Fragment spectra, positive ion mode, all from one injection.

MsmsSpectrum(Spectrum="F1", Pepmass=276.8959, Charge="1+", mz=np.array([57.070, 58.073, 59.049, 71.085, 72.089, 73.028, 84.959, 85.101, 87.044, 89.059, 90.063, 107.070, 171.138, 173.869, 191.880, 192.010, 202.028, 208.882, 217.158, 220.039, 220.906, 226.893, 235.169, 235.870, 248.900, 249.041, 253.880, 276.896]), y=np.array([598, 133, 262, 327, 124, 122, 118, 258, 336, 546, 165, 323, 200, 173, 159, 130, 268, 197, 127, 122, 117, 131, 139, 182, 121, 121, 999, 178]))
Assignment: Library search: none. No formula scored well. Losses from the precursor: CO to 248.900. Low-mass fragments fit 73.028 C3H5O2+, 71.085 C5H11+, 59.049 C3H7O+, 57.070 C4H9+. RT 1114 s.

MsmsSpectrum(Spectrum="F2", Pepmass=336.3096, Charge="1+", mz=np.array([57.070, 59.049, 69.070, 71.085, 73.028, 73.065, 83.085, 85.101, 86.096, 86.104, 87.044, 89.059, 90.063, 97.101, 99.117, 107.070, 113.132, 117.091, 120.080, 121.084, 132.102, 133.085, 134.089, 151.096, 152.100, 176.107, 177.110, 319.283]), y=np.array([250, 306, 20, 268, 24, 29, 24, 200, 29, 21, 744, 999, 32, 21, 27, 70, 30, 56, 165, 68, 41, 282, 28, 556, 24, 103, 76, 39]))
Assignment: Likely Triethylene Glycol Monododecyl Ether, CCCCCCCCCCCCOCCOCCOCCO or a close isomer (C18H38O4, [M+NH4]+). Class: Organooxygen compounds. Confidence 0.89. RT 1114 s.
Assigned peaks: 151.096 C6H15O4+; 117.091 C6H13O2+; 107.070 C4H11O3+; 87.044 C4H7O2+; 85.101 C6H13+; 71.085 C5H11+; 59.049 C3H7O+; 57.070 C4H9+
Ranked candidates for C18H38O4 [M+NH4]+: Triethylene Glycol Monododecyl Ether, CCCCCCCCCCCCOCCOCCOCCO 50%; other 50%

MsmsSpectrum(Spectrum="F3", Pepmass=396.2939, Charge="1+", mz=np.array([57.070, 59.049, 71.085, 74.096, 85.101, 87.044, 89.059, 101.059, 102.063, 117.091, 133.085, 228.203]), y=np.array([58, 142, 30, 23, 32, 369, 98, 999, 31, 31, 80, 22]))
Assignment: Ion C19H42NO7+, likely [M+NH4]+ of C19H38O7; structure open. Confidence 0.85. RT 1115 s.
Assigned peaks: 133.085 C6H13O3+; 101.059 C5H9O2+; 89.059 C4H9O2+; 87.044 C4H7O2+; 59.049 C3H7O+; 57.070 C4H9+

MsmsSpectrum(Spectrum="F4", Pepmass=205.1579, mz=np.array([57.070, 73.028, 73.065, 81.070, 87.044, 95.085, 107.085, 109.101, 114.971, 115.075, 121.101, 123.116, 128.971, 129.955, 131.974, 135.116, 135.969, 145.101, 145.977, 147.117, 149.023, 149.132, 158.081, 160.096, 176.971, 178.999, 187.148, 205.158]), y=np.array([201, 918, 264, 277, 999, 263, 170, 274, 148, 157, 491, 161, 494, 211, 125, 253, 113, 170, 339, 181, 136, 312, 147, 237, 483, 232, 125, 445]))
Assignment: The ion is C14H21O+. Much of the strong signal is not assigned to this ion. RT 1115 s.

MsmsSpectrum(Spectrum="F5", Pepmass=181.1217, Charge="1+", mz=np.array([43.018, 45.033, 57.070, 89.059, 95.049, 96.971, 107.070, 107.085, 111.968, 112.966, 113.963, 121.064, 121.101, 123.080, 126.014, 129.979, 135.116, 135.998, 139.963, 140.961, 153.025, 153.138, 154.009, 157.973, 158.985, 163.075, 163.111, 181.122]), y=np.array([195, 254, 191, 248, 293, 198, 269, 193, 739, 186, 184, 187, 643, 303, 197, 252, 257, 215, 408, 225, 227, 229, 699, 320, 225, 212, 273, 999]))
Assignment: Ion C11H17O2+, likely [M+H]+ of C11H16O2; structure open. RT 1115 s.

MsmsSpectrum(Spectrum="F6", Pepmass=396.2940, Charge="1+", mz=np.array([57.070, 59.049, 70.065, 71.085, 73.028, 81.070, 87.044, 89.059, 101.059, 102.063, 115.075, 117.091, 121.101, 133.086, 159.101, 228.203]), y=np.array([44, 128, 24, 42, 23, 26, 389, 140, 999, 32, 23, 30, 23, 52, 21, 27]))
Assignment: Ion C19H42NO7+, likely [M+NH4]+ of C19H38O7; structure open. Confidence 0.85. RT 1116 s.
Assigned peaks: 133.086 C6H13O3+; 101.059 C5H9O2+; 89.059 C4H9O2+; 87.044 C4H7O2+; 71.085 C5H11+; 59.049 C3H7O+; 57.070 C4H9+

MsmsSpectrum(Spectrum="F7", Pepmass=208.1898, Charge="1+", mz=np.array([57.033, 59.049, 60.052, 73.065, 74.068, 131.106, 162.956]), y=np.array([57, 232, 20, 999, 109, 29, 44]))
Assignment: Ion C10H26NO3+, likely [M+NH4]+ of C10H22O3; structure open. Confidence 0.89. RT 1116 s.
Assigned peaks: 73.065 C4H9O+; 59.049 C3H7O+; 57.033 C3H5O+

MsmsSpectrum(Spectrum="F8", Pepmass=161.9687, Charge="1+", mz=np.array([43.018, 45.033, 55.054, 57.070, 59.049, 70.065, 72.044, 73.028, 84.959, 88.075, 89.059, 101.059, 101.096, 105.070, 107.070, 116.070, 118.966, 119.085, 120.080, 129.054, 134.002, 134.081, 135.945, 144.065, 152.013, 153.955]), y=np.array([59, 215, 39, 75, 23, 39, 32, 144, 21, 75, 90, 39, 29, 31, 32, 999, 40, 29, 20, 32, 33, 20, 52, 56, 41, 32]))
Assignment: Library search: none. No formula scored well. RT 1116 s.

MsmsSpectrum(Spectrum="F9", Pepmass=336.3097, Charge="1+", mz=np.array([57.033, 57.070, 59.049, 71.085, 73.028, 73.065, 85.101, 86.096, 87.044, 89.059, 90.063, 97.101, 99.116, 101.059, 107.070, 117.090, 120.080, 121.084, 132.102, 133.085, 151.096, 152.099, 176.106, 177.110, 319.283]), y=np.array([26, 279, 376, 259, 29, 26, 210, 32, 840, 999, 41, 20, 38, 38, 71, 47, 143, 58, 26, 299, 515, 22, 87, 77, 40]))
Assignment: [M+NH4]+ of C18H38O4; a weak lead is Triethylene Glycol Monododecyl Ether, CCCCCCCCCCCCOCCOCCOCCO or something close to it. Class: Organooxygen compounds. Confidence 0.50. RT 1116 s.
Assigned peaks: 151.096 C6H15O4+; 117.090 C6H13O2+; 107.070 C4H11O3+; 87.044 C4H7O2+; 85.101 C6H13+; 71.085 C5H11+; 59.049 C3H7O+; 57.070 C4H9+
Ranked candidates for C18H38O4 [M+NH4]+: Triethylene Glycol Monododecyl Ether, CCCCCCCCCCCCOCCOCCOCCO 50%; other 50%

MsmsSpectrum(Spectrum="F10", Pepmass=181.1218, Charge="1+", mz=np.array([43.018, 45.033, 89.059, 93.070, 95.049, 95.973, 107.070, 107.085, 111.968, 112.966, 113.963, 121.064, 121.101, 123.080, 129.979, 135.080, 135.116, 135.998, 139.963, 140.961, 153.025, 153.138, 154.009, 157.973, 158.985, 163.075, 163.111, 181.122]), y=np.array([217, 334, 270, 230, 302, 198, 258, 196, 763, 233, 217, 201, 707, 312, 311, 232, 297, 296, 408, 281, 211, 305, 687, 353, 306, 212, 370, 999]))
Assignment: Ion C11H17O2+, likely [M+H]+ of C11H16O2; structure open. RT 1116 s.

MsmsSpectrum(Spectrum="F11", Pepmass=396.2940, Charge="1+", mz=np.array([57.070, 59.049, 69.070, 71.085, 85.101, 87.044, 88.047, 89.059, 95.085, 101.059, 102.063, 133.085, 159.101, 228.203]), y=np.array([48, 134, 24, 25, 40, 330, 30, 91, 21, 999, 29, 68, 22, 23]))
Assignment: Ion C19H42NO7+, likely [M+NH4]+ of C19H38O7; structure open. Confidence 0.85. RT 1116 s.
Assigned peaks: 133.085 C6H13O3+; 101.059 C5H9O2+; 89.059 C4H9O2+; 87.044 C4H7O2+; 59.049 C3H7O+; 57.070 C4H9+

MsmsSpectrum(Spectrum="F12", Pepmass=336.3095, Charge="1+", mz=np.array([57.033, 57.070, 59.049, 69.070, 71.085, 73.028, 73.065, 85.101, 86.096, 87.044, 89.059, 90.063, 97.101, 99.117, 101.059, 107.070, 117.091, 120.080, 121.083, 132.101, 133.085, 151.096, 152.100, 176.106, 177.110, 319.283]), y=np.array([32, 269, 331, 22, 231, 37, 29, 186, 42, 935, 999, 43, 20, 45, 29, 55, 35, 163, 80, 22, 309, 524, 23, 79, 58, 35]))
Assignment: [M+NH4]+ of C18H38O4; a weak lead is Triethylene Glycol Monododecyl Ether, CCCCCCCCCCCCOCCOCCOCCO or something close to it. Confidence 0.50. RT 1117 s.
Assigned peaks: 151.096 C6H15O4+; 107.070 C4H11O3+; 99.117 C7H15+; 87.044 C4H7O2+; 85.101 C6H13+; 71.085 C5H11+; 59.049 C3H7O+; 57.070 C4H9+
Ranked candidates for C18H38O4 [M+NH4]+: Triethylene Glycol Monododecyl Ether, CCCCCCCCCCCCOCCOCCOCCO 50%; other 50%

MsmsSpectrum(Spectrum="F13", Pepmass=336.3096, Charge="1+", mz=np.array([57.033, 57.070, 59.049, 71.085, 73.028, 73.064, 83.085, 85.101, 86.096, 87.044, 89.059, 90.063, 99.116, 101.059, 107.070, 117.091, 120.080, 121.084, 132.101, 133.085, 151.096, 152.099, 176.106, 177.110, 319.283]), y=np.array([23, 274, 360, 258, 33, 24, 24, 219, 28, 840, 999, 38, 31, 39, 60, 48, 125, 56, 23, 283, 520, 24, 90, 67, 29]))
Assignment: [M+NH4]+ of C18H38O4; a weak lead is Triethylene Glycol Monododecyl Ether, CCCCCCCCCCCCOCCOCCOCCO or something close to it. Class: Organooxygen compounds. Confidence 0.50. RT 1118 s.
Assigned peaks: 151.096 C6H15O4+; 117.091 C6H13O2+; 107.070 C4H11O3+; 87.044 C4H7O2+; 85.101 C6H13+; 71.085 C5H11+; 59.049 C3H7O+; 57.070 C4H9+
Ranked candidates for C18H38O4 [M+NH4]+: Triethylene Glycol Monododecyl Ether, CCCCCCCCCCCCOCCOCCOCCO 50%; other 50%

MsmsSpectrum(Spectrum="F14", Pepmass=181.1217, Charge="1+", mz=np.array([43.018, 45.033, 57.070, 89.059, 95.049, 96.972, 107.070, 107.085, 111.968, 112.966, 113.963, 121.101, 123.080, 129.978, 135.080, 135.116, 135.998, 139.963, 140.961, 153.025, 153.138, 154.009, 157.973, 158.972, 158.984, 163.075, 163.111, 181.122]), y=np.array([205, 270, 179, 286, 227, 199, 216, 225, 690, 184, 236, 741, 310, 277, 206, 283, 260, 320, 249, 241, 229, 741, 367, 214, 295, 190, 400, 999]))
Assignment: Ion C11H17O2+, likely [M+H]+ of C11H16O2; structure open. RT 1118 s.

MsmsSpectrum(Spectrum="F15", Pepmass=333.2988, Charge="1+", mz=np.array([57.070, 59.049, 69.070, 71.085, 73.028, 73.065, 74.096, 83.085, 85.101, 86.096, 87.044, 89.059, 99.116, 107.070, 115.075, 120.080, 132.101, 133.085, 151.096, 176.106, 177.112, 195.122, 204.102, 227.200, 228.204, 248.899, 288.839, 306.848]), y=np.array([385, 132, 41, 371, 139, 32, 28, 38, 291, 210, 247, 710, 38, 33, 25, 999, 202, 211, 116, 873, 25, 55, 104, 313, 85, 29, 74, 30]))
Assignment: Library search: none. No formula scored well. Low-mass fragments fit 151.096 C6H15O4+, 133.085 C6H13O3+, 132.101 C6H14NO2+, 120.080 C8H10N+, 89.059 C4H9O2+, 87.044 C4H7O2+, 86.096 C5H12N+, 85.101 C6H13+, 73.028 C3H5O2+, 71.085 C5H11+, 59.049 C3H7O+, 57.070 C4H9+. Often a marker: 133.085 (polyethylene glycol unit), 120.080 (phenylalanine immonium), 89.059 (polyethylene glycol unit); isomers are possible. RT 1118 s.

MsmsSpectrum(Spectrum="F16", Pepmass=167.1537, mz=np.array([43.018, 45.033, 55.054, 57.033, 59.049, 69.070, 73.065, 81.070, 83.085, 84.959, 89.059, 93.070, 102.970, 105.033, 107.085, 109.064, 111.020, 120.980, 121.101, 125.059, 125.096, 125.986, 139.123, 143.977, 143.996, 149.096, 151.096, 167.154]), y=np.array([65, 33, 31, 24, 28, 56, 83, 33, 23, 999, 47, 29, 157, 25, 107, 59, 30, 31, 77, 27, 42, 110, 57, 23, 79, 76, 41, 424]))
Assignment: Ion formula probably C10H19N2+. The call may need more than this one scan. Much of the strong signal is not assigned to this ion. RT 1118 s.

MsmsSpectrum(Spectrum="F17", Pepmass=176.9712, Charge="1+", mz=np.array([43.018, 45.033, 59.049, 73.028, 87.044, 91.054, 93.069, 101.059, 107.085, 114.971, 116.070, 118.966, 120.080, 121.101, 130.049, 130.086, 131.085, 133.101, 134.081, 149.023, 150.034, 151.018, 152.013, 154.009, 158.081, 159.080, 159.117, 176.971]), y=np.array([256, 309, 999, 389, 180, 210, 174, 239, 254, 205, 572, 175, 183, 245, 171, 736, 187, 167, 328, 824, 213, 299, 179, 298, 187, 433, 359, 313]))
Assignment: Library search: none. No formula scored well. RT 1118 s.

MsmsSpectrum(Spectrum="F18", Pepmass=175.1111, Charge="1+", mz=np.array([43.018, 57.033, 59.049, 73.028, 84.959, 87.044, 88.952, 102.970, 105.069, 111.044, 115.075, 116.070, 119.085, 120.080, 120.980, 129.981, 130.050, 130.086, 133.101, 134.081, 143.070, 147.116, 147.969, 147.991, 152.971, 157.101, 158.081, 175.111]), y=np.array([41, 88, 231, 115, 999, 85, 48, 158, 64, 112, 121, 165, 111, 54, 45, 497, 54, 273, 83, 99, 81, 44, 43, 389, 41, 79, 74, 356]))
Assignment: Ion formula probably C12H15O+. May be an in-source fragment. Much of the strong signal is not assigned to this ion. RT 1118 s.

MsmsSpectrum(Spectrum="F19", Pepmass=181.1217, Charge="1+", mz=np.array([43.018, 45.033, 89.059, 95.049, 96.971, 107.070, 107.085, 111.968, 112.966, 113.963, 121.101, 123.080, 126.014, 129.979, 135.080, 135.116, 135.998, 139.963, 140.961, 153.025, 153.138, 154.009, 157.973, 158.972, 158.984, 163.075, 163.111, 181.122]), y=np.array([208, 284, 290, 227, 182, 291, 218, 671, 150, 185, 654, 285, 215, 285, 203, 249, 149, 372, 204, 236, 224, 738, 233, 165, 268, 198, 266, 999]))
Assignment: Ion C11H17O2+, likely [M+H]+ of C11H16O2; structure open. RT 1119 s.

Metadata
Organism or sample type: Archangium primigenium
Instrument: Orbitrap Fusion
Run details: method: Orbitrap Fusion
Title: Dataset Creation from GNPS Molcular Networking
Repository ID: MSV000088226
